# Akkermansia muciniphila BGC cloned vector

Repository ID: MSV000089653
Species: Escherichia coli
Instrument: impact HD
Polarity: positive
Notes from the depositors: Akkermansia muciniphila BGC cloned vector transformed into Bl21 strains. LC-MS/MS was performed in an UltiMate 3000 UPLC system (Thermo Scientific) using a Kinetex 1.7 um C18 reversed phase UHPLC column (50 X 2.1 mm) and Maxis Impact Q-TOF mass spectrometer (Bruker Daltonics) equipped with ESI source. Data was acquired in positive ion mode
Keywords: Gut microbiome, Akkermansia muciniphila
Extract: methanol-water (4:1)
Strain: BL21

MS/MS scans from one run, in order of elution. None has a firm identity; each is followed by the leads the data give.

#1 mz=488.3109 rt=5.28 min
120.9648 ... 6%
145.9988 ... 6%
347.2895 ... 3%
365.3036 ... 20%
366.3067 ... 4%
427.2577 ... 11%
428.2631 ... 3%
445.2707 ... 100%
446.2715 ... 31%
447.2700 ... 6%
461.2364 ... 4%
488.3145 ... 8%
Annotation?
Likely formula C23H48NO6P ([M+Na]+, ion C23H48NNaO6P+).
Peak formulas, by exact mass: 488.3145 = C23H48NNaO6P+ (precursor); 445.2707 = C21H43NaO6P+ loss of C2H5N; 427.2577 = C21H41NaO5P+ loss of C2H7NO; 365.3036 = C21H42NaO3+; 145.9988 = C2H6NNaO3P+

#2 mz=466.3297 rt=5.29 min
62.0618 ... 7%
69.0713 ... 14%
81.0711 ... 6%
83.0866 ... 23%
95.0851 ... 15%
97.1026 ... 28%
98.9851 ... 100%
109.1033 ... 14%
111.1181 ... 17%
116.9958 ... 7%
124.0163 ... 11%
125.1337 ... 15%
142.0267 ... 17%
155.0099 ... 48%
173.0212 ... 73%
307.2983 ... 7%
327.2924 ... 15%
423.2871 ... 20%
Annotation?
Likely the lipid LPE O-18:1 (C23H48NO6P, [M+H]+). Another ion of the same compound would help confirm this.
Peak formulas, by exact mass: 423.2871 = C21H44O6P+ loss of C2H5N; 173.0212 = C3H10O6P+; 155.0099 = C3H8O5P+; 142.0267 = C2H9NO4P+; 125.1337 = C9H17+; 124.0163 = C2H7NO3P+; 111.1181 = C8H15+; 98.9851 = H4O4P+; 95.0851 = C7H11+; 83.0866 = C6H11+

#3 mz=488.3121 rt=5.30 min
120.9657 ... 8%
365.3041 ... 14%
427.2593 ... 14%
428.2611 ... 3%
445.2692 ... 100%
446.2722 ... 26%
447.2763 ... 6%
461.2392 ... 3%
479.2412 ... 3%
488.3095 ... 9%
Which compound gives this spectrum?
Likely formula C23H48NO6P ([M+Na]+, ion C23H48NNaO6P+).
Peak formulas, by exact mass: 488.3095 = C23H48NNaO6P+ (precursor); 445.2692 = C21H43NaO6P+ loss of C2H5N; 427.2593 = C21H41NaO5P+ loss of C2H7NO; 365.3041 = C21H42NaO3+

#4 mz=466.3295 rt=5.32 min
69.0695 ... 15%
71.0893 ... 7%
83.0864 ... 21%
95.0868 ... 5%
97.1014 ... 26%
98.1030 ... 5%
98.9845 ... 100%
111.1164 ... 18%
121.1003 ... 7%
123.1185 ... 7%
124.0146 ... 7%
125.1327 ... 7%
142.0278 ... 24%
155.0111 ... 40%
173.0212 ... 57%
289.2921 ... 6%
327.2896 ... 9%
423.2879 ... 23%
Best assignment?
Likely formula C23H48NO6P ([M+H]+, ion C23H49NO6P+). Likely class: Glycerophospholipids.
Peak formulas, by exact mass: 423.2879 = C21H44O6P+ loss of C2H5N; 327.2896 = C20H39O3+; 173.0212 = C3H10O6P+; 155.0111 = C3H8O5P+; 142.0278 = C2H9NO4P+; 125.1327 = C9H17+; 111.1164 = C8H15+; 98.9845 = H4O4P+; 97.1014 = C7H13+; 95.0868 = C7H11+; 83.0864 = C6H11+; 69.0695 = C5H9+

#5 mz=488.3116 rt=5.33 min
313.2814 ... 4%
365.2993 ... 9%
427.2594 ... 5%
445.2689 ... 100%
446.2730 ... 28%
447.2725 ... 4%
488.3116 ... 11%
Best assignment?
Likely formula C23H48NO6P ([M+Na]+, ion C23H48NNaO6P+).
Peak formulas, by exact mass: 488.3116 = C23H48NNaO6P+ (precursor); 445.2689 = C21H43NaO6P+ loss of C2H5N; 427.2594 = C21H41NaO5P+ loss of C2H7NO

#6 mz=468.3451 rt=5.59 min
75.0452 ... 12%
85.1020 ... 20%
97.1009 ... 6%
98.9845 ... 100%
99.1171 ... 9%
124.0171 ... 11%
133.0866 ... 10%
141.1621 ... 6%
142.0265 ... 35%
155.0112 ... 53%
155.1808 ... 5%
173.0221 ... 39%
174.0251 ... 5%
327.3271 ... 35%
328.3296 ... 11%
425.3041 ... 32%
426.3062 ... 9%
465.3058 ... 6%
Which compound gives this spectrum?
A weak lead: LPE O-18:0, C23H50NO6P, [M+H]+.
Peak formulas, by exact mass: 425.3041 = C21H46O6P+ loss of C2H5N; 327.3271 = C21H43O2+; 173.0221 = C3H10O6P+; 155.1808 = C11H23+; 155.0112 = C3H8O5P+; 142.0265 = C2H9NO4P+; 124.0171 = C2H7NO3P+; 99.1171 = C7H15+; 98.9845 = H4O4P+; 97.1009 = C7H13+; 85.1020 = C6H13+; 75.0452 = C3H7O2+

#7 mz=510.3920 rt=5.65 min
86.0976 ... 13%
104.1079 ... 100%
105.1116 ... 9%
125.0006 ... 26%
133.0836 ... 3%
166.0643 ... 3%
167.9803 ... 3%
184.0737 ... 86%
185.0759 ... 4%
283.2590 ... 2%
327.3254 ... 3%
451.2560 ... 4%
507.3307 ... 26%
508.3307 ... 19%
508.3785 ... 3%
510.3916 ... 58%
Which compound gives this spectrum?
Likely the lipid LPC O-18:0 (C26H56NO6P, [M+H]+).
Peak formulas, by exact mass: 510.3916 = C26H57NO6P+ (precursor); 184.0737 = C5H15NO4P+; 125.0006 = C2H6O4P+; 104.1079 = C5H14NO+; 86.0976 = C5H12N+

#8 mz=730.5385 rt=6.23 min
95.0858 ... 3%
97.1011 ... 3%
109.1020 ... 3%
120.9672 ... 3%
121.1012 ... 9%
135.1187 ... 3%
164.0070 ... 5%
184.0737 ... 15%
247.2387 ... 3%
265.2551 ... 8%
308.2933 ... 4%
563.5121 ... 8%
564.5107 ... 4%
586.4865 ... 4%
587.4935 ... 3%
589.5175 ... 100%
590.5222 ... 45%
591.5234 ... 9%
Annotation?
The ion is C40H77NO8P+. This scan alone may not settle the call.

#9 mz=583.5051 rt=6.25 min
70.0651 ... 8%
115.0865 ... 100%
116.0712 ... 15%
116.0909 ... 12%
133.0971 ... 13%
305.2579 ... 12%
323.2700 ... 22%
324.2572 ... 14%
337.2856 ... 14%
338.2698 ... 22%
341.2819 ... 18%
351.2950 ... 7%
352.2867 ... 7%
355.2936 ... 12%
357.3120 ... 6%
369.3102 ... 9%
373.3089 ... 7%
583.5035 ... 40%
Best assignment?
Tentatively 5-amino-2-(7-heptadecanoyloxydodecanoylamino)pentanoic acid, CCCCCCCCCCCCCCCCC(=O)OC(CCCCC)CCCCCC(=O)NC(CCCN)C(=O)O or a related isomer (C34H66N2O5, [M+H]+).
Peak formulas, by exact mass: 583.5035 = C34H67N2O5+ (precursor); 373.3089 = C20H41N2O4+; 357.3120 = C20H41N2O3+; 352.2867 = C21H38NO3+; 341.2819 = C19H37N2O3+; 338.2698 = C20H36NO3+; 337.2856 = C20H37N2O2+; 323.2700 = C19H35N2O2+; 133.0971 = C5H13N2O2+; 116.0712 = C5H10NO2+; 115.0865 = C5H11N2O+; 70.0651 = C4H8N+

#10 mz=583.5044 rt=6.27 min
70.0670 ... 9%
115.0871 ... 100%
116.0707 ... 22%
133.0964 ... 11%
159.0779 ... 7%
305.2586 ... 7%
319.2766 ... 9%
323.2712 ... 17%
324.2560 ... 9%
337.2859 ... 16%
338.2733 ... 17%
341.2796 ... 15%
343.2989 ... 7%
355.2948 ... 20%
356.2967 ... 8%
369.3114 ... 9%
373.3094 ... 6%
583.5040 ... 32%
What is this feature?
Tentatively 5-amino-2-(7-heptadecanoyloxydodecanoylamino)pentanoic acid, CCCCCCCCCCCCCCCCC(=O)OC(CCCCC)CCCCCC(=O)NC(CCCN)C(=O)O or a related isomer (C34H66N2O5, [M+H]+). Likely class: Carboxylic acids and derivatives.
Peak formulas, by exact mass: 583.5040 = C34H67N2O5+ (precursor); 369.3114 = C21H41N2O3+; 341.2796 = C19H37N2O3+; 337.2859 = C20H37N2O2+; 323.2712 = C19H35N2O2+; 319.2766 = C20H35N2O+; 305.2586 = C19H33N2O+; 159.0779 = C6H11N2O3+; 116.0707 = C5H10NO2+; 115.0871 = C5H11N2O+

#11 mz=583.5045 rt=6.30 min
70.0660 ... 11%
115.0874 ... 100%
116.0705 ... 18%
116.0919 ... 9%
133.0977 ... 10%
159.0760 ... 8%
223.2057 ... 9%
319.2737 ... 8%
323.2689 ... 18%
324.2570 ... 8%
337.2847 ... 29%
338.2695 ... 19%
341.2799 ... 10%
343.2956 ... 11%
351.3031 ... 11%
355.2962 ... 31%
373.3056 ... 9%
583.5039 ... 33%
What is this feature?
Likely formula C34H66N2O5 ([M+H]+, ion C34H67N2O5+).
Peak formulas, by exact mass: 583.5039 = C34H67N2O5+ (precursor); 373.3056 = C20H41N2O4+; 355.2962 = C20H39N2O3+; 351.3031 = C21H39N2O2+; 343.2956 = C19H39N2O3+; 341.2799 = C19H37N2O3+; 338.2695 = C20H36NO3+; 337.2847 = C20H37N2O2+; 323.2689 = C19H35N2O2+; 223.2057 = C15H27O+; 159.0760 = C6H11N2O3+; 133.0977 = C5H13N2O2+; 116.0705 = C5H10NO2+; 115.0874 = C5H11N2O+; 70.0660 = C4H8N+
Possible structures for C34H66N2O5 [M+H]+ (probability): 8% CCCCCCCCCCCCCC(=O)OC(CCCCCCCCCCCC)CC(=O)NC(CCCN)C(=O)O (in silico); 4% 5-amino-2-(8-tridecanoyloxyhexadecanoylamino)pentanoic acid, CCCCCCCCCCCCC(=O)OC(CCCCCCCC)CCCCCCC(=O)NC(CCCN)C(=O)O; 4% 5-amino-2-(9-dodecanoyloxyheptadecanoylamino)pentanoic acid, CCCCCCCCCCCC(=O)OC(CCCCCCCC)CCCCCCCC(=O)NC(CCCN)C(=O)O; 84% other

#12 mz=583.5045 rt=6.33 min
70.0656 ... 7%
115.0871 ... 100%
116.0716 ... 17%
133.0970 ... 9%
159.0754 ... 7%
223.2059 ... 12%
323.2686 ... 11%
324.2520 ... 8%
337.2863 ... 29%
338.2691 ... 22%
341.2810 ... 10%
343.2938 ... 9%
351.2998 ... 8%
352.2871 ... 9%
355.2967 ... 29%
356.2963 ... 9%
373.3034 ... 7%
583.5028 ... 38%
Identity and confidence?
Likely formula C34H66N2O5 ([M+H]+, ion C34H67N2O5+).
Peak formulas, by exact mass: 583.5028 = C34H67N2O5+ (precursor); 355.2967 = C20H39N2O3+; 352.2871 = C21H38NO3+; 341.2810 = C19H37N2O3+; 338.2691 = C20H36NO3+; 337.2863 = C20H37N2O2+; 223.2059 = C15H27O+; 133.0970 = C5H13N2O2+; 116.0716 = C5H10NO2+; 115.0871 = C5H11N2O+; 70.0656 = C4H8N+
Possible structures for C34H66N2O5 [M+H]+ (probability): 8% CCCCCCCCCCCCCC(=O)OC(CCCCCCCCCCCC)CC(=O)NC(CCCN)C(=O)O (in silico); 4% 5-amino-2-(8-tridecanoyloxyhexadecanoylamino)pentanoic acid, CCCCCCCCCCCCC(=O)OC(CCCCCCCC)CCCCCCC(=O)NC(CCCN)C(=O)O; 4% 5-amino-2-(9-dodecanoyloxyheptadecanoylamino)pentanoic acid, CCCCCCCCCCCC(=O)OC(CCCCCCCC)CCCCCCCC(=O)NC(CCCN)C(=O)O; 84% other

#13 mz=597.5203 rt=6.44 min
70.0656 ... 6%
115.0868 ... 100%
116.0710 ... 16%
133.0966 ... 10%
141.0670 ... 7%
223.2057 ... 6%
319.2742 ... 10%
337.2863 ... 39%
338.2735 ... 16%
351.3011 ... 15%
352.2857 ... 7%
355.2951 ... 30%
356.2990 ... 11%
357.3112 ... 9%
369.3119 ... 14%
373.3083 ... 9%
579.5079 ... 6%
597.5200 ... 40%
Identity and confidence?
Tentatively 5-amino-2-(9-undecanoyloxynonadecanoylamino)pentanoic acid, CCCCCCCCCCC(=O)OC(CCCCCCCCCC)CCCCCCCC(=O)NC(CCCN)C(=O)O or a related isomer (C35H68N2O5, [M+H]+).
Peak formulas, by exact mass: 597.5200 = C35H69N2O5+ (precursor); 373.3083 = C20H41N2O4+; 369.3119 = C21H41N2O3+; 357.3112 = C20H41N2O3+; 355.2951 = C20H39N2O3+; 352.2857 = C21H38NO3+; 351.3011 = C21H39N2O2+; 337.2863 = C20H37N2O2+; 319.2742 = C20H35N2O+; 223.2057 = C15H27O+; 141.0670 = C6H9N2O2+; 133.0966 = C5H13N2O2+; 116.0710 = C5H10NO2+; 115.0868 = C5H11N2O+; 70.0656 = C4H8N+

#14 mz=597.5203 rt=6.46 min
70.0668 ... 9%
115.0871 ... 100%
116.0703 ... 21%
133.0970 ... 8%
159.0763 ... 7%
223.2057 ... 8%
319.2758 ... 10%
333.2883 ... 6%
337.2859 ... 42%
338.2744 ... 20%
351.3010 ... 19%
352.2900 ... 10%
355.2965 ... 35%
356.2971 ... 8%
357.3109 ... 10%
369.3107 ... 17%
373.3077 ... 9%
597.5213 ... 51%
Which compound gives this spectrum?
Likely formula C35H68N2O5 ([M+H]+, ion C35H69N2O5+).
Peak formulas, by exact mass: 597.5213 = C35H69N2O5+ (precursor); 373.3077 = C20H41N2O4+; 369.3107 = C21H41N2O3+; 357.3109 = C20H41N2O3+; 355.2965 = C20H39N2O3+; 351.3010 = C21H39N2O2+; 337.2859 = C20H37N2O2+; 319.2758 = C20H35N2O+; 223.2057 = C15H27O+; 159.0763 = C6H11N2O3+; 133.0970 = C5H13N2O2+; 116.0703 = C5H10NO2+; 115.0871 = C5H11N2O+
Possible structures for C35H68N2O5 [M+H]+ (probability): 10% CCCCCCCCCCCCC(CC(=O)NC(CCCN)C(=O)O)OC(=O)CCCCCCCCCCCC(C)C (in silico); 5% CC(C)CCCCCCCCCCCC(=O)OC(CCCCCCCCCC(C)C)CC(=O)NC(CCCN)C(=O)O (in silico); 3% CCCCCCCCCCCCCCC(=O)OC(CCCCCCC)CCCCCCC(=O)NC(CCCN)C(=O)O; 3% 5-amino-2-(9-undecanoyloxynonadecanoylamino)pentanoic acid, CCCCCCCCCCC(=O)OC(CCCCCCCCCC)CCCCCCCC(=O)NC(CCCN)C(=O)O; 79% other

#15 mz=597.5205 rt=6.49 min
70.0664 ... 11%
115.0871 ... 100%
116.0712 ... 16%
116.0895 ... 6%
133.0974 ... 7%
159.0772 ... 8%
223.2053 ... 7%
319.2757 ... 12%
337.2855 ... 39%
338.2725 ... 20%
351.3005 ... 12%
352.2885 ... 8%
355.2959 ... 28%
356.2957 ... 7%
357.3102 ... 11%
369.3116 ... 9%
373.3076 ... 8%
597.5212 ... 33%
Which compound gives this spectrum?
Likely formula C35H68N2O5 ([M+H]+, ion C35H69N2O5+).
Peak formulas, by exact mass: 597.5212 = C35H69N2O5+ (precursor); 373.3076 = C20H41N2O4+; 369.3116 = C21H41N2O3+; 355.2959 = C20H39N2O3+; 351.3005 = C21H39N2O2+; 337.2855 = C20H37N2O2+; 319.2757 = C20H35N2O+; 223.2053 = C15H27O+; 159.0772 = C6H11N2O3+; 133.0974 = C5H13N2O2+; 116.0712 = C5H10NO2+; 115.0871 = C5H11N2O+
Possible structures for C35H68N2O5 [M+H]+ (probability): 10% CCCCCCCCCCCCC(CC(=O)NC(CCCN)C(=O)O)OC(=O)CCCCCCCCCCCC(C)C (in silico); 5% CC(C)CCCCCCCCCCCC(=O)OC(CCCCCCCCCC(C)C)CC(=O)NC(CCCN)C(=O)O (in silico); 3% CCCCCCCCCCCCCCC(=O)OC(CCCCCCC)CCCCCCC(=O)NC(CCCN)C(=O)O; 3% 5-amino-2-(9-undecanoyloxynonadecanoylamino)pentanoic acid, CCCCCCCCCCC(=O)OC(CCCCCCCCCC)CCCCCCCC(=O)NC(CCCN)C(=O)O; 79% other

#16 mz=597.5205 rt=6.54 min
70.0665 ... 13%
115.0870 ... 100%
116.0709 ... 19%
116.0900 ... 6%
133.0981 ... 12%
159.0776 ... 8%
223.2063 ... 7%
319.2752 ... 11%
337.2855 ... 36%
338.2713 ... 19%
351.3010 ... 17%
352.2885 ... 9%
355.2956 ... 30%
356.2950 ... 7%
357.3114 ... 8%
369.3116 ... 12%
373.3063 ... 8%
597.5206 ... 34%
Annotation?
Likely formula C35H68N2O5 ([M+H]+, ion C35H69N2O5+). Likely class: Carboxylic acids and derivatives.
Peak formulas, by exact mass: 597.5206 = C35H69N2O5+ (precursor); 373.3063 = C20H41N2O4+; 369.3116 = C21H41N2O3+; 357.3114 = C20H41N2O3+; 355.2956 = C20H39N2O3+; 351.3010 = C21H39N2O2+; 338.2713 = C20H36NO3+; 337.2855 = C20H37N2O2+; 319.2752 = C20H35N2O+; 223.2063 = C15H27O+; 159.0776 = C6H11N2O3+; 133.0981 = C5H13N2O2+; 116.0709 = C5H10NO2+; 115.0870 = C5H11N2O+
Possible structures for C35H68N2O5 [M+H]+ (probability): 10% CCCCCCCCCCCCC(CC(=O)NC(CCCN)C(=O)O)OC(=O)CCCCCCCCCCCC(C)C (in silico); 5% CC(C)CCCCCCCCCCCC(=O)OC(CCCCCCCCCC(C)C)CC(=O)NC(CCCN)C(=O)O (in silico); 3% CCCCCCCCCCCCCCC(=O)OC(CCCCCCC)CCCCCCC(=O)NC(CCCN)C(=O)O; 3% 5-amino-2-(9-undecanoyloxynonadecanoylamino)pentanoic acid, CCCCCCCCCCC(=O)OC(CCCCCCCCCC)CCCCCCCC(=O)NC(CCCN)C(=O)O; 79% other

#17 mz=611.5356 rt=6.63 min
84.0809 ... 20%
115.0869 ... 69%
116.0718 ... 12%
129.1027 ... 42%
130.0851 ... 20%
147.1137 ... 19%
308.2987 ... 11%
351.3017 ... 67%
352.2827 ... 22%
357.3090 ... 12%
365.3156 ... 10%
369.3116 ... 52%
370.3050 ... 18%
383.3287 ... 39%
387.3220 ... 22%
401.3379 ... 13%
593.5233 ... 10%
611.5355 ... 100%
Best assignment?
Tentatively 5-amino-2-(9-undecanoyloxyicosanoylamino)pentanoic acid, CCCCCCCCCCCC(CCCCCCCC(=O)NC(CCCN)C(=O)O)OC(=O)CCCCCCCCCC or a related isomer (C36H70N2O5, [M+H]+).
Peak formulas, by exact mass: 611.5355 = C36H71N2O5+ (precursor); 401.3379 = C22H45N2O4+; 387.3220 = C21H43N2O4+; 383.3287 = C22H43N2O3+; 369.3116 = C21H41N2O3+; 365.3156 = C22H41N2O2+; 351.3017 = C21H39N2O2+; 147.1137 = C6H15N2O2+; 129.1027 = C6H13N2O+; 116.0718 = C5H10NO2+; 115.0869 = C5H11N2O+; 84.0809 = C5H10N+

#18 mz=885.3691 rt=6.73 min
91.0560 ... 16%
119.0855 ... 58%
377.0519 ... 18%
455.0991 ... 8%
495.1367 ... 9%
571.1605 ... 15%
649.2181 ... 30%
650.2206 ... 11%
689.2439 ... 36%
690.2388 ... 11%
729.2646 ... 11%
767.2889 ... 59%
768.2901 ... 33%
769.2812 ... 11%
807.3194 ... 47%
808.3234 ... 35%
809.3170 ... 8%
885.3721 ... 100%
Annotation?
[M+H]+ of C53H58O8P2; best candidate, uncertain: CC(C)(c1ccccc1)c1ccc(OP2(=O)OCC3(CO2)COP(=O)(Oc2ccc(C(C)(C)c4ccccc4)cc2C(C)(C)c2ccccc2)OC3)c(C(C)(C)c2ccccc2)c1.
Peak formulas, by exact mass: 885.3721 = C53H59O8P2+ (precursor); 809.3170 = C50H51O6P2+ loss of C3H8O2; 649.2181 = C42H34O5P+; 571.1605 = C36H29O3P2+; 119.0855 = C9H11+
Possible structures for C53H58O8P2 [M+H]+ (probability): 53% CC(C)(c1ccccc1)c1ccc(OP2(=O)OCC3(CO2)COP(=O)(Oc2ccc(C(C)(C)c4ccccc4)cc2C(C)(C)c2ccccc2)OC3)c(C(C)(C)c2ccccc2)c1; 47% other

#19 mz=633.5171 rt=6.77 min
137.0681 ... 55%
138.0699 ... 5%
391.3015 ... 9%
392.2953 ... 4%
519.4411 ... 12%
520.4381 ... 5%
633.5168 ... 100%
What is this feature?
Likely formula C36H70N2O5 ([M+Na]+, ion C36H70N2NaO5+).
Peak formulas, by exact mass: 633.5168 = C36H70N2NaO5+ (precursor); 520.4381 = C32H58NO4+; 137.0681 = C5H10N2NaO+
Possible structures for C36H70N2O5 [M+Na]+ (probability): 7% CCCCCCCCCCCCCC(CC(=O)NC(CCCN)C(=O)O)OC(=O)CCCCCCCCCCCC(C)C (in silico); 6% CC(C)CCCCCCCCCCCC(=O)OC(CCCCCCCCCCC(C)C)CC(=O)NC(CCCN)C(=O)O (in silico); 4% NAOrn 15:0/16:0, CCCCCCCCCCCCCCC(=O)OC(CCCCCCCC)CCCCCCC(=O)NC(CCCN)C(=O)O; 83% other

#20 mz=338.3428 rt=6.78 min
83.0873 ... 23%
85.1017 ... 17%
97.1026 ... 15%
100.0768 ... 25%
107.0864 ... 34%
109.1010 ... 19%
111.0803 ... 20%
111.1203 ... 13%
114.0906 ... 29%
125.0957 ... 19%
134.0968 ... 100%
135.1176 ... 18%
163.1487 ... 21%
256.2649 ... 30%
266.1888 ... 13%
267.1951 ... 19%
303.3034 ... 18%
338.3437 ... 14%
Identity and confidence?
The ion is C22H44NO+.

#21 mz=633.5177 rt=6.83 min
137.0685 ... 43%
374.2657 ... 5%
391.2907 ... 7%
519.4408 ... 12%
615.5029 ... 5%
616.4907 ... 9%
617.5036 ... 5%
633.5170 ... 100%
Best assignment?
Likely formula C36H70N2O5 ([M+Na]+, ion C36H70N2NaO5+).
Peak formulas, by exact mass: 633.5170 = C36H70N2NaO5+ (precursor); 616.4907 = C36H67NNaO5+ loss of NH3; 137.0685 = C5H10N2NaO+
Possible structures for C36H70N2O5 [M+Na]+ (probability): 7% CCCCCCCCCCCCCC(CC(=O)NC(CCCN)C(=O)O)OC(=O)CCCCCCCCCCCC(C)C (in silico); 6% CC(C)CCCCCCCCCCCC(=O)OC(CCCCCCCCCCC(C)C)CC(=O)NC(CCCN)C(=O)O (in silico); 4% NAOrn 15:0/16:0, CCCCCCCCCCCCCCC(=O)OC(CCCCCCCC)CCCCCCC(=O)NC(CCCN)C(=O)O; 83% other

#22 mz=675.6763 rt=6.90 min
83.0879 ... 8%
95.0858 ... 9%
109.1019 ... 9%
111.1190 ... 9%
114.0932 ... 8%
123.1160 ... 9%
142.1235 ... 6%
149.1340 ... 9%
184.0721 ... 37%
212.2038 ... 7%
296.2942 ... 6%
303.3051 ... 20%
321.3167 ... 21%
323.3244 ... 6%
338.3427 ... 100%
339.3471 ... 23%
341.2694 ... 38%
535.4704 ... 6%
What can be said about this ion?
The ion at 338.3427 would be the monomer if this is a proton-bound dimer. Small ions: 142.1235 C8H16NO+, 109.1019 C8H13+, 95.0858 C7H11+.

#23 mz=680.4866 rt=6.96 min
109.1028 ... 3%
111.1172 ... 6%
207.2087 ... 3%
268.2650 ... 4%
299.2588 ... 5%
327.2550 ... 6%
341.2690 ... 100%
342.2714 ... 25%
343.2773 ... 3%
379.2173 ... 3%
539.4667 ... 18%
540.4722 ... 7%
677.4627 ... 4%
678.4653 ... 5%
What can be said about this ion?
Losses from the precursor: C2H8NO4P to 539.4667. Small ions: 111.1172 C8H15+.

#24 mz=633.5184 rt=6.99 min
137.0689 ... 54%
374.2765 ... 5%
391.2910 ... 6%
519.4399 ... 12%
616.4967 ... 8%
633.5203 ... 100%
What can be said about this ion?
Likely (3-(tetradecanoyloxy)hexadecanoyl)lysine, CCCCCCCCCCCCCC(=O)OC(CCCCCCCCCCCCC)CC(=O)NC(CCCCN)C(=O)O or a close isomer (C36H70N2O5, [M+Na]+). Another ion of the same compound would help confirm this.
Peak formulas, by exact mass: 633.5203 = C36H70N2NaO5+ (precursor); 137.0689 = C5H10N2NaO+

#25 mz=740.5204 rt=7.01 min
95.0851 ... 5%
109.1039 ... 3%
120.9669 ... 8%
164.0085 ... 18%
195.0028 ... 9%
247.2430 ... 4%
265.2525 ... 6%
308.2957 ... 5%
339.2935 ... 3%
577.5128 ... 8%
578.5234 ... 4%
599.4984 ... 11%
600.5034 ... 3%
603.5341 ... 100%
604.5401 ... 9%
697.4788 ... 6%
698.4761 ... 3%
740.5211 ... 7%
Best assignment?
Likely the lipid PE 34:1 (C39H76NO8P, [M+Na]+). Another ion of the same compound would help confirm this.
Peak formulas, by exact mass: 740.5211 = C39H76NNaO8P+ (precursor); 697.4788 = C37H71NaO8P+ loss of C2H5N; 603.5341 = C37H72NaO4+; 308.2957 = C20H38NO+; 265.2525 = C18H33O+; 195.0028 = C3H9NaO6P+; 164.0085 = C2H8NNaO4P+; 95.0851 = C7H11+
